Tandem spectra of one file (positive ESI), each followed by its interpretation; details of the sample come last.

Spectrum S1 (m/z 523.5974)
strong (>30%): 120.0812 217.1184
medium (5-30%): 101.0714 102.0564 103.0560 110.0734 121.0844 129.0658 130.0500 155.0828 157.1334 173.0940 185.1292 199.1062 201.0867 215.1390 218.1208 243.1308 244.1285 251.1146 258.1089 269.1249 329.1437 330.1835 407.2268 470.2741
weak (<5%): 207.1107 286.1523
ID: By mass alone: 102.0564 C4H8NO2+, 101.0714 C4H9N2O+. No formula scored well. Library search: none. Observed at 349 s.

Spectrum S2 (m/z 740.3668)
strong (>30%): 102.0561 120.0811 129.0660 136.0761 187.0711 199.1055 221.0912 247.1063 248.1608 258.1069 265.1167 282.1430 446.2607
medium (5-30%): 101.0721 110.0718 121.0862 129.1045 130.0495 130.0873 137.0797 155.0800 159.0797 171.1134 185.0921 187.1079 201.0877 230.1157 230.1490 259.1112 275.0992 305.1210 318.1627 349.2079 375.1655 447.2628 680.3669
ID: By mass alone: 102.0561 C4H8NO2+, 101.0721 C4H9N2O+. No formula scored well. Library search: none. Observed at 346 s.

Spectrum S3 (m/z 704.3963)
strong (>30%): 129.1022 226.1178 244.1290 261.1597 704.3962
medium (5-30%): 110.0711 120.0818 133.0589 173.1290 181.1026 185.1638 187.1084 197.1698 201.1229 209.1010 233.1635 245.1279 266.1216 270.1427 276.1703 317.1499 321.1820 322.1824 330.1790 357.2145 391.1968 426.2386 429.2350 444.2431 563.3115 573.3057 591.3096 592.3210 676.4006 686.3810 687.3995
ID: Mass differences fit H2O to 686.3810, CO to 676.4006. No formula scored well. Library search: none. Observed at 304 s.

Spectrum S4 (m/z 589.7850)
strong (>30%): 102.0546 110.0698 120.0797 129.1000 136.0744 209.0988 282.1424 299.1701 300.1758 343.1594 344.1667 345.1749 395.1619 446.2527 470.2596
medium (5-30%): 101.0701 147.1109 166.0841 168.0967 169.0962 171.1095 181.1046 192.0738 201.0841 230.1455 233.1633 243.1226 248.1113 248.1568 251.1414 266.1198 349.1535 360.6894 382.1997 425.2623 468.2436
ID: By mass alone: 102.0546 C4H8NO2+, 101.0701 C4H9N2O+. No formula scored well. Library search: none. Observed at 330 s.

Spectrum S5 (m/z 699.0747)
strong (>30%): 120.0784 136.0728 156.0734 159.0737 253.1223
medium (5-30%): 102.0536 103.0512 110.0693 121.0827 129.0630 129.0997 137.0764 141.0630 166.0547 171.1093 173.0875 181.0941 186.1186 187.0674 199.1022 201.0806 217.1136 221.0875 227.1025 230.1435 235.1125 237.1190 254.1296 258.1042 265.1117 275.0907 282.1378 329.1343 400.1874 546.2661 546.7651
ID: By mass alone: 102.0536 C4H8NO2+. No formula scored well. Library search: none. Observed at 350 s.

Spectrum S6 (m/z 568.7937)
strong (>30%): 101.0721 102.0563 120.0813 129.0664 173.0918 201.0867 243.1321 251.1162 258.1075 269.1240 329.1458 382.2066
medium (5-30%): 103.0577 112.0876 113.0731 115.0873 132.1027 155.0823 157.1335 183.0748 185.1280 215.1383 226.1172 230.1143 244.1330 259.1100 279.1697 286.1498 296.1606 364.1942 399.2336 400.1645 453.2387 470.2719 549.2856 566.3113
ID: By mass alone: 115.0873 C5H11N2O+, 102.0563 C4H8NO2+, 101.0721 C4H9N2O+. No formula scored well. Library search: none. Observed at 310 s.

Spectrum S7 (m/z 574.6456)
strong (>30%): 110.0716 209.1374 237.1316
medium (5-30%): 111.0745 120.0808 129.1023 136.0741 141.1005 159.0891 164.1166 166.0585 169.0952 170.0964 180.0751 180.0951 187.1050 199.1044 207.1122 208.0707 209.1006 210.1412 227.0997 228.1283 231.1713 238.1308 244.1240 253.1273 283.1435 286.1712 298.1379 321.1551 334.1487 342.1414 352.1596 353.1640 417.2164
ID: No formula scored well. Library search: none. Observed at 312 s.

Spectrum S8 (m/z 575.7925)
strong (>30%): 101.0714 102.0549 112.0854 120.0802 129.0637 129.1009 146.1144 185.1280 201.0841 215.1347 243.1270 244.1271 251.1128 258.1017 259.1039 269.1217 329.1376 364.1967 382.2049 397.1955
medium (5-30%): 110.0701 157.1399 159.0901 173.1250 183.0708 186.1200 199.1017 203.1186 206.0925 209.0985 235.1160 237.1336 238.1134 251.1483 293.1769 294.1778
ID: By mass alone: 102.0549 C4H8NO2+, 101.0714 C4H9N2O+. No formula scored well. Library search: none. Observed at 334 s.

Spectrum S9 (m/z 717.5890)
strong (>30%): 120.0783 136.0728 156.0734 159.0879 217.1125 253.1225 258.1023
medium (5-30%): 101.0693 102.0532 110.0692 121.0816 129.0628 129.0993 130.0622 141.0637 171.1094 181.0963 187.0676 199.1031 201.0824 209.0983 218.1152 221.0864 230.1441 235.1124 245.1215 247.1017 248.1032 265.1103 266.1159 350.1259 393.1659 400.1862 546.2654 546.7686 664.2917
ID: By mass alone: 102.0532 C4H8NO2+, 101.0693 C4H9N2O+. No formula scored well. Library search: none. Observed at 350 s.

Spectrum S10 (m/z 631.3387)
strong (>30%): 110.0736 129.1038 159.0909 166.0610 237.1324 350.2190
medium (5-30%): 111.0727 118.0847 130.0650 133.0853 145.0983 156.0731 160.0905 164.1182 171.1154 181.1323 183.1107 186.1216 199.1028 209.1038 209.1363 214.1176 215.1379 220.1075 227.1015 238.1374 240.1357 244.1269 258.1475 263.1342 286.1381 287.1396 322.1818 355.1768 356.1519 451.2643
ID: By mass alone: 118.0847 C5H12NO2+. No formula scored well. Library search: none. Observed at 299 s.

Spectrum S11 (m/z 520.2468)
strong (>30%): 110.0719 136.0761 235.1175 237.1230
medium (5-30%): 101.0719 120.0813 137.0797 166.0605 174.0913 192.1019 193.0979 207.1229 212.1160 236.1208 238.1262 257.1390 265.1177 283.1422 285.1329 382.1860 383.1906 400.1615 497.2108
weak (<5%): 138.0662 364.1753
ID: By mass alone: 101.0719 C4H9N2O+. No formula scored well. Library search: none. Observed at 304 s.

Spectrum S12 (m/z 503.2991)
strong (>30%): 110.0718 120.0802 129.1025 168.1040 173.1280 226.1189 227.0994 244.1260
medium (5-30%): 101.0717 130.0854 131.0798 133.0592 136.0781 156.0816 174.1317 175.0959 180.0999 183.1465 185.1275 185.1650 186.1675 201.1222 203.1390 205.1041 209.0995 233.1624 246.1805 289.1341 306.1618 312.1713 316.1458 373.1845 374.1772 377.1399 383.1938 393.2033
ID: By mass alone: 131.0798 C5H11N2O2+, 101.0717 C4H9N2O+. No formula scored well. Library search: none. Observed at 305 s.

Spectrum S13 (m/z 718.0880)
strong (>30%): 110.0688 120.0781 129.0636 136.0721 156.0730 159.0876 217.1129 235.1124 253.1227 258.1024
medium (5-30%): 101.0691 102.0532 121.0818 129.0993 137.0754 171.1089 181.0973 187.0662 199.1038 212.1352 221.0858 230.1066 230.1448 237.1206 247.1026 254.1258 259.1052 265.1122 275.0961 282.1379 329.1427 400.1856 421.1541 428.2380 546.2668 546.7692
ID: By mass alone: 102.0532 C4H8NO2+, 101.0691 C4H9N2O+. No formula scored well. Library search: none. Observed at 353 s.

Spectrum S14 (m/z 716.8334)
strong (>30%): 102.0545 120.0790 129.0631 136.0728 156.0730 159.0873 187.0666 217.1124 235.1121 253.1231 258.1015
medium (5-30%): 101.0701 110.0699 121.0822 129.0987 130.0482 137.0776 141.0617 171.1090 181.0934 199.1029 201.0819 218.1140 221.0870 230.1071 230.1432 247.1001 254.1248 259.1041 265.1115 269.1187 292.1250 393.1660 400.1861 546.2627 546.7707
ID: By mass alone: 102.0545 C4H8NO2+, 101.0701 C4H9N2O+. No formula scored well. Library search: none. Observed at 352 s.

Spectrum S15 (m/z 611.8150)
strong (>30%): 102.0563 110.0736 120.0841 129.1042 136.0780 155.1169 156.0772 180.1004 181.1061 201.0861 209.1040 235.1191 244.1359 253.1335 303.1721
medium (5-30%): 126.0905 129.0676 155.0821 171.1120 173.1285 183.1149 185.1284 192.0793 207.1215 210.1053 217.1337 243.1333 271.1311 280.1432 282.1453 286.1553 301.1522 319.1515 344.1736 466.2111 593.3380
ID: By mass alone: 102.0563 C4H8NO2+. No formula scored well. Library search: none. Observed at 340 s.

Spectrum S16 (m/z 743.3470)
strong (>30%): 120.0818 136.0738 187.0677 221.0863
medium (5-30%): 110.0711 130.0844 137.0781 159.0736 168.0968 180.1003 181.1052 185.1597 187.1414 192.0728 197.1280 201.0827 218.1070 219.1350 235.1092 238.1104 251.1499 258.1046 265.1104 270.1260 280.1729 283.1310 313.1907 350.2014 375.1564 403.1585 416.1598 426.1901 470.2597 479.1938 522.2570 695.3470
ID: Mass differences fit CH4S to 695.3470. No formula scored well. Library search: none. Observed at 335 s.

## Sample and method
Species: Homo sapiens
Mass spectrometer: maXis
Study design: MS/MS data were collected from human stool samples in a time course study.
Material: stool
Method: maXis instrument, MS/MS
Data set: Human Stool Study from Human Stool
Keywords: Human, Time Course, Stool
Repository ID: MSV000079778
